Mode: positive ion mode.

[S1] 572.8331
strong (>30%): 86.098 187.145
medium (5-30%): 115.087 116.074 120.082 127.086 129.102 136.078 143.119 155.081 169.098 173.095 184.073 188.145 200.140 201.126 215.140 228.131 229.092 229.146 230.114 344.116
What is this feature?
Low-mass fragments fit 143.119 C7H15N2O+, 120.082 C8H10N+, 115.087 C5H11N2O+. Elutes at 3.6 min.

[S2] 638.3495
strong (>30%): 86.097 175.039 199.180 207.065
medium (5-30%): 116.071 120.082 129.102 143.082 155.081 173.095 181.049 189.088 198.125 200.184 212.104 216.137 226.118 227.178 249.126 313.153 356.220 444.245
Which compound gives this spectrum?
C29H48N7O9+; most likely C29H47N7O9 as [M+H]+. No structure assigned. A better scan would help confirm this. Estimated probability 0.74. Elutes at 3.6 min.
Peaks: m/z 212.104 C9H14N3O3+; m/z 207.065 C11H11O4+; m/z 199.180 C11H23N2O+; m/z 198.125 C9H16N3O2+; m/z 189.088 C7H13N2O4+; m/z 181.049 C7H7N3O3+•; m/z 175.039 C10H7O3+; m/z 173.095 C10H11N3+•; m/z 143.082 C6H11N2O2+; m/z 129.102 C6H13N2O+; m/z 120.082 C8H10N+; m/z 116.071 C5H10NO2+; m/z 86.097 C5H12N+

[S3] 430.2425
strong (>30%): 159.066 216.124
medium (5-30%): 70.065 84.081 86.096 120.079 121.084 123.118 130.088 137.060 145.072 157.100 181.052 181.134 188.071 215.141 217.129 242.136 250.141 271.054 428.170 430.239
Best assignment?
Tentatively COC(=O)CCC(=O)OCCN1C(C)(C)CC(OC(=O)CCC(=O)OC)CC1(C)C (C21H35NO8, [M+H]+). A better scan would help confirm this. Estimated probability 0.66. Elutes at 3.6 min.
Structure candidates for C21H35NO8 [M+H]+, most likely first: COC(=O)CCC(=O)OCCN1C(C)(C)CC(OC(=O)CCC(=O)OC)CC1(C)C (66%); none of these (34%)
Peaks: m/z 216.124 C10H18NO4+; m/z 188.071 C11H10NO2+; m/z 159.066 C7H11O4+; m/z 137.060 C8H9O2+; m/z 123.118 C9H15+; m/z 86.096 C5H12N+; m/z 84.081 C5H10N+; m/z 70.065 C4H8N+

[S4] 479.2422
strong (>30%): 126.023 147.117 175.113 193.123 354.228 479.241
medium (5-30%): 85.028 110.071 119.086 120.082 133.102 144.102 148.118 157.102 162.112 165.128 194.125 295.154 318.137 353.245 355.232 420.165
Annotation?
Low-mass fragments fit 165.128 C11H17O+, 157.102 C12H13+, 147.117 C11H15+, 133.102 C10H13+, 120.082 C8H10N+, 119.086 C9H11+, 110.071 C5H8N3+, 85.028 C4H5O2+. Ranked ion formulas (unconfirmed): C21H39N2O8S+, score 0.17. Elutes at 3.6 min.

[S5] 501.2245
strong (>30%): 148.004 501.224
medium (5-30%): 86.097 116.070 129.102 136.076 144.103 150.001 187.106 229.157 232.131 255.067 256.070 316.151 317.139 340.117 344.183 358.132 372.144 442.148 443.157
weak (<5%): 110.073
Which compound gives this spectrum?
Low-mass fragments fit 144.103 C7H14NO2+, 136.076 C8H10NO+, 86.097 C5H12N+. Elutes at 3.6 min.

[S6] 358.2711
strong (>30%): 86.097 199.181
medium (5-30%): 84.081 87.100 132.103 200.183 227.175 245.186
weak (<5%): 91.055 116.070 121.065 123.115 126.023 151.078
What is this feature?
C18H36N3O4+; most likely C18H35N3O4 as [M+H]+. No structure assigned. Estimated probability 0.97. Elutes at 3.6 min.
Structure candidates for C18H35N3O4 [M+H]+, most likely first: Leu-leu-leu, CC(C)CC(N)C(=O)NC(CC(C)C)C(=O)NC(CC(C)C)C(=O)O (15%); Ile-Ile-Ile, CCC(C)C(N)C(=O)NC(C(=O)NC(C(=O)O)C(C)CC)C(C)CC (4%); none of these (81%)
Peaks: m/z 245.186 C12H25N2O3+; m/z 227.175 C12H23N2O2+; m/z 199.181 C11H23N2O+; m/z 132.103 C6H14NO2+; m/z 91.055 C7H7+; m/z 86.097 C5H12N+; m/z 84.081 C5H10N+

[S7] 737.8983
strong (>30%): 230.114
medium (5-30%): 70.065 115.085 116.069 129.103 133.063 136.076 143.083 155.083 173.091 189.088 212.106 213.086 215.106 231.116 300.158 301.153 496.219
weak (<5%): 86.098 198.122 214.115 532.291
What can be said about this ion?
Low-mass fragments fit 129.103 C6H13N2O+, 70.065 C4H8N+. Elutes at 3.6 min.

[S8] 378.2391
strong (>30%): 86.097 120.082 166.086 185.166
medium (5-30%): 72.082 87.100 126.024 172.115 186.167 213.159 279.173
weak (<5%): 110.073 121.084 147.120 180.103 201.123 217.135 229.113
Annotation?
Tentatively Val-Ile-Phe, CCC(C)C(NC(=O)C(N)C(C)C)C(=O)NC(Cc1ccccc1)C(=O)O or a related isomer (C20H31N3O4, [M+H]+). Class: Polypeptides. Estimated probability 0.52. Elutes at 3.7 min.
Structure candidates for C20H31N3O4 [M+H]+, most likely first: Val-Leu-Phe, CC(C)CC(NC(=O)C(N)C(C)C)C(=O)NC(Cc1ccccc1)C(=O)O (19%); Val-Ile-Phe, CCC(C)C(NC(=O)C(N)C(C)C)C(=O)NC(Cc1ccccc1)C(=O)O (8%); none of these (73%)
Peaks: m/z 279.173 C18H21N3+•; m/z 217.135 C13H17N2O+; m/z 185.166 C10H21N2O+; m/z 180.103 C10H14NO2+; m/z 166.086 C9H12NO2+; m/z 120.082 C8H10N+; m/z 86.097 C5H12N+; m/z 72.082 C4H10N+

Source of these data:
Organism: Acinonyx jubatus
MS platform: maXis
Material: feces
Method: C18 positive ESI maXis
Health: healthy
Time: DAY 22
Data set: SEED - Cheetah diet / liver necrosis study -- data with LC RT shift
